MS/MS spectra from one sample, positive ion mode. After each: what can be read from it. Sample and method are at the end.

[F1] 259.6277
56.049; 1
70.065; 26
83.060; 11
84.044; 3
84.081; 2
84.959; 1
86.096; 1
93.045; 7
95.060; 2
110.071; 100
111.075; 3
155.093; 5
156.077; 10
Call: No formula scored well. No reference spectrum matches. Observed at 43 s.

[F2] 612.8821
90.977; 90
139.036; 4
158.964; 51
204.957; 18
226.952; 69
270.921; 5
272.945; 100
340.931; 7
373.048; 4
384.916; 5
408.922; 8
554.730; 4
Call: Likely inorganic or metal-containing ion. Observed at 44 s.

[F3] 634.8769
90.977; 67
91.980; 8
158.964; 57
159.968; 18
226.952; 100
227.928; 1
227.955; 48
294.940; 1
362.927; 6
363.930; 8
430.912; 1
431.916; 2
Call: Likely inorganic or metal-containing ion. Observed at 45 s.

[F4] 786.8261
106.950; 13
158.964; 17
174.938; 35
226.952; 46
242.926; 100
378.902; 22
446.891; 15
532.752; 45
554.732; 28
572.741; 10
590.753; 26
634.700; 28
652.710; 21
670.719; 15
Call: Likely salt cluster ion: C11H7O18F6Na9K+. This scan alone may not settle the call. Observed at 47 s.

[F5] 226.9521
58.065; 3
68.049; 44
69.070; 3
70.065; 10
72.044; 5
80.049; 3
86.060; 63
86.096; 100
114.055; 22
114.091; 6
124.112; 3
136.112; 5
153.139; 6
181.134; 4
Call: No formula scored well. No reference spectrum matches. Observed at 47 s.

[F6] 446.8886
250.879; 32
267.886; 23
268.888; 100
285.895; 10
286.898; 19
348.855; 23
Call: Likely inorganic or metal-containing ion. Observed at 48 s.

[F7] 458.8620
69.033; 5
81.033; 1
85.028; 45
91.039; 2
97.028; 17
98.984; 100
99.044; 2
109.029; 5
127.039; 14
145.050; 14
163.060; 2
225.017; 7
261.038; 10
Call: Fragments with one fitting formula: 145.050 C6H9O4+, 127.039 C6H7O3+, 97.028 C5H5O2+, 85.028 C4H5O2+, 69.033 C4H5O+. No formula scored well. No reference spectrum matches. Observed at 48 s.

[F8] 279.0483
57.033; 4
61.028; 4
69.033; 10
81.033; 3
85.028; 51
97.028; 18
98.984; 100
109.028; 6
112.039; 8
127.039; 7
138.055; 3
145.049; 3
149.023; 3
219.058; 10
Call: [M+H]+ of C6H15O10P; best candidate, uncertain: O=P(O)(O)OC(O)C(O)C(O)C(O)C(O)CO. Observed at 49 s.
Fragment ions: 57.033: C3H5O+ | 69.033: C4H5O+ | 85.028: C4H5O2+ | 97.028: C5H5O2+ | 98.984: H4O4P+ | 109.028: C6H5O2+ | 127.039: C6H7O3+
Candidates for C6H15O10P [M+H]+, with the chance of each: O=P(O)(O)OC(O)C(O)C(O)C(O)C(O)CO (0.54) | something else (0.46)

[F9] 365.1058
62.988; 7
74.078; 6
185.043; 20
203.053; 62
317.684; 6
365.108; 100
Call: Ion C12H22NaO11+, likely [M+Na]+ of C12H22O11; structure open. Observed at 49 s.
Fragment ions: 203.053: C6H12NaO6+ | 365.108: C12H22NaO11+ (precursor)

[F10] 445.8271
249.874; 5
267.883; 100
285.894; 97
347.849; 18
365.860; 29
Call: Likely inorganic or metal-containing ion. Observed at 50 s.

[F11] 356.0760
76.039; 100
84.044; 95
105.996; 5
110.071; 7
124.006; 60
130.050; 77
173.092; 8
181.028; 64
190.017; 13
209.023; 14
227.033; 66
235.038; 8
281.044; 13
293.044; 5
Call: Likely Glutathionesulfonic acid, NC(CCC(=O)NC(CS(=O)(=O)O)C(=O)NCC(=O)O)C(=O)O or a close isomer (C10H17N3O9S, [M+H]+). Observed at 50 s.
Fragment ions: 76.039: C2H6NO2+ | 84.044: C4H6NO+ | 105.996: C2H4NO2S+ | 110.071: C5H8N3+ | 124.006: C2H6NO3S+ | 130.050: C5H8NO3+ | 173.092: C7H13N2O3+ | 181.028: C4H9N2O4S+ | 190.017: C6H8NO4S+ | 209.023: C5H9N2O5S+ | 227.033: C5H11N2O6S+ | 235.038: C7H11N2O5S+ | 281.044: C8H13N2O7S+ | 293.044: C9H13N2O7S+
Candidates for C10H17N3O9S [M+H]+, with the chance of each: Glutathionesulfonic acid, NC(CCC(=O)NC(CS(=O)(=O)O)C(=O)NCC(=O)O)C(=O)O (0.74) | something else (0.26)

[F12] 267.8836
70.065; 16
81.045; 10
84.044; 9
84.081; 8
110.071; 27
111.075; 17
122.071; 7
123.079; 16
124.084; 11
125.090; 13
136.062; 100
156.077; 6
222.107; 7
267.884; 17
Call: No formula scored well. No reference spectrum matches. Observed at 50 s.

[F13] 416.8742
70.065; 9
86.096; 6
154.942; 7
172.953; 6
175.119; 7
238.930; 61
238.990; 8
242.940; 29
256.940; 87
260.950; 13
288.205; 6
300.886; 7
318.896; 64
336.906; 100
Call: Likely inorganic or metal-containing ion. Observed at 51 s.

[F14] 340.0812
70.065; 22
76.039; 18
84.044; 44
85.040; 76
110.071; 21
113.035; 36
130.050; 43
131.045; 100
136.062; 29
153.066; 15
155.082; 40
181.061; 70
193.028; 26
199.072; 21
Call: Tentatively NC(CCC(=O)NC(CS(=O)O)C(=O)NCC(=O)O)C(=O)O or a related isomer (C10H17N3O8S, [M+H]+). Observed at 51 s.
Fragment ions: 70.065: C4H8N+ | 76.039: C2H6NO2+ | 84.044: C4H6NO+ | 85.040: C3H5N2O+ | 110.071: C5H8N3+ | 113.035: C4H5N2O2+ | 130.050: C5H8NO3+ | 131.045: C4H7N2O3+ | 153.066: C7H9N2O2+ | 155.082: C7H11N2O2+ | 181.061: C8H9N2O3+ | 193.028: C5H9N2O4S+ | 199.072: C8H11N2O4+
Candidates for C10H17N3O8S [M+H]+, with the chance of each: NC(CCC(=O)NC(CS(=O)O)C(=O)NCC(=O)O)C(=O)O (0.62) | something else (0.38)

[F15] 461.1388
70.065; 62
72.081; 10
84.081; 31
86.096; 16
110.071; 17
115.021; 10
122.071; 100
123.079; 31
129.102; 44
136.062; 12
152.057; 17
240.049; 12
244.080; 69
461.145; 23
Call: Ion C16H26N2NaO12+, likely [M+Na]+ of C16H26N2O12; structure open. This scan alone may not settle the call. Observed at 52 s.
Fragment ions: 70.065: C4H8N+ | 72.081: C4H10N+ | 84.081: C5H10N+ | 86.096: C5H12N+ | 123.079: C6H12NaO+ | 129.102: C6H13N2O+ | 240.049: C8H11NNaO6+ | 244.080: C8H15NNaO6+

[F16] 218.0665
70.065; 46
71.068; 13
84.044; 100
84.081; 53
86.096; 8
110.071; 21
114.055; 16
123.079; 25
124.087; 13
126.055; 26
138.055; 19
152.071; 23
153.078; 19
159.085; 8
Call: Ion C8H12NO6+, likely [M+H]+ of C8H11NO6; structure open. Observed at 52 s.
Fragment ions: 70.065: C4H8N+ | 84.044: C4H6NO+ | 84.081: C5H10N+ | 86.096: C5H12N+ | 114.055: C5H8NO2+ | 126.055: C6H8NO2+ | 138.055: C7H8NO2+

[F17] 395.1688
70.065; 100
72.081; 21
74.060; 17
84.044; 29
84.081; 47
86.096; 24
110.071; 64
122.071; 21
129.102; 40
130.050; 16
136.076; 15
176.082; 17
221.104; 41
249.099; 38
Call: Ion C16H23N6O6+, likely [M+H]+ of C16H22N6O6; structure open. This scan alone may not settle the call. Observed at 52 s.
Fragment ions: 70.065: C4H8N+ | 72.081: C4H10N+ | 74.060: C3H8NO+ | 84.044: C4H6NO+ | 84.081: C5H10N+ | 86.096: C5H12N+ | 110.071: C5H8N3+ | 122.071: C6H8N3+ | 129.102: C6H13N2O+ | 130.050: C5H8NO3+ | 136.076: C8H10NO+ | 176.082: C9H10N3O+ | 221.104: C10H13N4O2+ | 249.099: C11H13N4O3+
Candidates, with the chance of each: NC(=O)CCC(NC(=O)C(Cc1cnc[nH]1)NC(=O)C1CCC(=O)N1)C(=O)O as [M+H]+ (in silico) (0.13) | NC(=O)CCC(NC(=O)C(Cc1cnc[nH]1)NC(=O)C(N)CCC(=O)O)C(=O)O as [M+H-H2O]+ (0.09) | something else (0.78)

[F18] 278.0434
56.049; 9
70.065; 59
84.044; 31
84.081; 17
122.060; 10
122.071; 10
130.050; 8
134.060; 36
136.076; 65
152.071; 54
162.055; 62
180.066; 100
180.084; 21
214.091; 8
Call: Ion C9H13NO7P+, likely [M+H]+ of C9H12NO7P; structure open. Observed at 53 s.
Fragment ions: 56.049: C3H6N+ | 70.065: C4H8N+ | 84.044: C4H6NO+ | 84.081: C5H10N+ | 122.060: C7H8NO+ | 130.050: C5H8NO3+ | 134.060: C8H8NO+ | 136.076: C8H10NO+ | 152.071: C8H10NO2+ | 180.066: C9H10NO3+
Candidates for C9H12NO7P [M+H]+, with the chance of each: Cc1ncc(COP(=O)(O)O)c(CC(=O)O)c1O (in silico) (0.06) | Cc1ncc(CCOP(=O)(O)O)c(C(=O)O)c1O (in silico) (0.05) | something else (0.89)

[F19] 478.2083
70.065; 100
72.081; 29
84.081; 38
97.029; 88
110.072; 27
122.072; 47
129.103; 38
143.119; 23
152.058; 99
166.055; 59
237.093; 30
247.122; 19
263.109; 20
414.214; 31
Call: Fragments with one fitting formula: 97.029 C5H5O2+, 84.081 C5H10N+, 72.081 C4H10N+, 70.065 C4H8N+. Commonly read as 84.081 (lysine or pipecolate immonium), 70.065 (proline immonium), though other structures fit. No formula scored well. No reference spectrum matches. Observed at 53 s.

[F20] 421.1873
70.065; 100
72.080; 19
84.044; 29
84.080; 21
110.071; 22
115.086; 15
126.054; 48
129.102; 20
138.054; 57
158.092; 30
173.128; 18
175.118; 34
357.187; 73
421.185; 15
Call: Fragments with one fitting formula: 110.071 C5H8N3+, 84.080 C5H10N+, 84.044 C4H6NO+, 72.080 C4H10N+, 70.065 C4H8N+. Commonly read as 110.071 (histidine immonium), 84.080 (lysine or pipecolate immonium), 84.044 (glutamate or glutamine fragment), though other structures fit. No formula scored well. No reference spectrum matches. Observed at 53 s.

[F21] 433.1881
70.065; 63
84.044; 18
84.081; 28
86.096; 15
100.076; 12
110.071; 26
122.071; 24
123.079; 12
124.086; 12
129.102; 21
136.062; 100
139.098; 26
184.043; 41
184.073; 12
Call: Fragments with one fitting formula: 139.098 C6H11N4+, 136.062 C5H6N5+, 129.102 C6H13N2O+, 124.086 C6H10N3+, 122.071 C6H8N3+, 110.071 C5H8N3+, 100.076 C5H10NO+, 86.096 C5H12N+, 84.081 C5H10N+, 84.044 C4H6NO+, 70.065 C4H8N+. Commonly read as 136.062 (protonated adenine), 110.071 (histidine immonium), 84.081 (lysine or pipecolate immonium), though other structures fit. No formula scored well. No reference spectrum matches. Observed at 54 s.

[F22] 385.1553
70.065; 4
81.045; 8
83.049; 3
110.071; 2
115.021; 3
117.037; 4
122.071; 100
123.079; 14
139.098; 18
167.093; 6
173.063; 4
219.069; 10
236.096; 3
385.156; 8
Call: Fragments with one fitting formula: 139.098 C6H11N4+, 122.071 C6H8N3+, 81.045 C4H5N2+. Formula candidates: C16H25N4O5S+ (score 0.26, explains 97%). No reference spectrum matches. Observed at 55 s.

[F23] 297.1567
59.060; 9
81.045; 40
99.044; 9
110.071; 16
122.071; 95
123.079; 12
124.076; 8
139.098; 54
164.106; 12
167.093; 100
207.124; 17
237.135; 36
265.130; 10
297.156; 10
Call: Best ion formula, uncertain: C13H21N4O4+. Another ion of the same compound would help confirm this. Observed at 56 s.
Fragment ions: 59.060: C2H7N2+ | 81.045: C4H5N2+ | 99.044: C5H7O2+ | 110.071: C5H8N3+ | 122.071: C6H8N3+ | 123.079: C6H9N3+• | 139.098: C6H11N4+ | 164.106: C8H12N4+• | 167.093: C7H11N4O+ | 207.124: C10H15N4O+ | 237.135: C11H17N4O2+ | 265.130: C12H17N4O3+ | 297.156: C13H21N4O4+ (precursor)

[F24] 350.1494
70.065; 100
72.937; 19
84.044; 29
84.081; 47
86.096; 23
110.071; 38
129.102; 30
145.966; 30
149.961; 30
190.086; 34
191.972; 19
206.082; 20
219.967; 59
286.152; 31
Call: Fragments with one fitting formula: 129.102 C6H13N2O+, 110.071 C5H8N3+, 86.096 C5H12N+, 84.081 C5H10N+, 84.044 C4H6NO+, 70.065 C4H8N+. Commonly read as 110.071 (histidine immonium), 86.096 (leucine or isoleucine immonium), 84.081 (lysine or pipecolate immonium), though other structures fit. No formula scored well. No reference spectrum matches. Observed at 65 s.

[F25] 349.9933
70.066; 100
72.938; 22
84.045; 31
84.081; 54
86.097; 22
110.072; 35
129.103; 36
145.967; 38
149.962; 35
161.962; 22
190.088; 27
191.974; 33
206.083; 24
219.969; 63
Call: Likely iron adduct ion: FeC10H14O10+. Observed at 65 s.

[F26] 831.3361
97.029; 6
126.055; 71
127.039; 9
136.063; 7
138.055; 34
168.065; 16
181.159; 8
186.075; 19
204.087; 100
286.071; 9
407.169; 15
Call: Ion C32H55N4O21+, likely [M+H]+ of C32H54N4O21; structure open. Observed at 65 s.
Fragment ions: 97.029: C5H5O2+ | 126.055: C6H8NO2+ | 127.039: C6H7O3+ | 138.055: C7H8NO2+ | 168.065: C8H10NO3+ | 181.159: C12H21O+ | 186.075: C6H10N4O3+• | 204.087: C8H14NO5+ | 286.071: C15H12NO5+
Candidates for C32H54N4O21 [M+H]+, with the chance of each: N,N',N'',N'''-tetraacetylchitotetraose, CC(=O)NC1C(O)OC(CO)C(OC2OC(CO)C(OC3OC(CO)C(OC4OC(CO)C(O)C(O)C4NC(C)=O)C(O)C3NC(C)=O)C(O)C2NC(C)=O)C1O (0.15) | beta-GalpNAc-(1->4)-GlcpNAc-(1->3)-GalpNAc-(1->4)-GlcpNAc, CC(=O)NC1C(O)OC(CO)C(OC2OC(CO)C(O)C(OC3OC(CO)C(OC4OC(CO)C(O)C(O)C4NC(C)=O)C(O)C3NC(C)=O)C2NC(C)=O)C1O (0.03) | something else (0.82)

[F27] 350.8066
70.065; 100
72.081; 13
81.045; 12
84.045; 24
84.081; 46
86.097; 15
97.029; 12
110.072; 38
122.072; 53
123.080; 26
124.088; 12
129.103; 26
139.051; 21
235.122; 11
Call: Fragments with one fitting formula: 129.103 C6H13N2O+, 97.029 C5H5O2+, 86.097 C5H12N+, 84.081 C5H10N+, 84.045 C4H6NO+, 81.045 C4H5N2+, 72.081 C4H10N+, 70.065 C4H8N+. Commonly read as 86.097 (leucine or isoleucine immonium), 84.081 (lysine or pipecolate immonium), 84.045 (glutamate or glutamine fragment), though other structures fit. No formula scored well. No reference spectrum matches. Observed at 65 s.

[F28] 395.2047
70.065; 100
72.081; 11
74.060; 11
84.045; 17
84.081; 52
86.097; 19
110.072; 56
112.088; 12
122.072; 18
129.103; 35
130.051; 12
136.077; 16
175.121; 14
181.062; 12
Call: Fragments with one fitting formula: 86.097 C5H12N+, 84.081 C5H10N+, 84.045 C4H6NO+, 74.060 C3H8NO+, 72.081 C4H10N+, 70.065 C4H8N+. Commonly read as 86.097 (leucine or isoleucine immonium), 84.081 (lysine or pipecolate immonium), 84.045 (glutamate or glutamine fragment), though other structures fit. No formula scored well. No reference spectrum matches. Observed at 66 s.

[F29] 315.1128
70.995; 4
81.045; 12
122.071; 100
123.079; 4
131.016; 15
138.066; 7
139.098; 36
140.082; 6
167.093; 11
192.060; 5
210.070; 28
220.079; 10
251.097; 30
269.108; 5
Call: Best ion formula, uncertain: C12H19N4O4S+. Observed at 67 s.
Fragment ions: 81.045: C4H5N2+ | 122.071: C6H8N3+ | 131.016: C5H7O2S+ | 138.066: C6H8N3O+ | 139.098: C6H11N4+ | 140.082: C6H10N3O+ | 167.093: C7H11N4O+ | 192.060: C9H10N3S+ | 210.070: C9H12N3OS+ | 251.097: C11H15N4OS+ | 269.108: C11H17N4O2S+
Candidates for C12H18N4O4S [M+H]+, with the chance of each: CC(=C(CCO)S(=O)O)N(C=O)Cc1cnc(C)nc1N (0.12) | something else (0.88)

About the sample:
Organism: Escherichia coli
Mass spectrometer: Orbitrap ID-X
Study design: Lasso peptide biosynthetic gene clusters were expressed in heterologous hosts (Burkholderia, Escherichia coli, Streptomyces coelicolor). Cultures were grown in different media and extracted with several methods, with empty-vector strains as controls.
This injection: extract: XAD resin; method: Orbitrap ID-X LC-MS/MS
Title: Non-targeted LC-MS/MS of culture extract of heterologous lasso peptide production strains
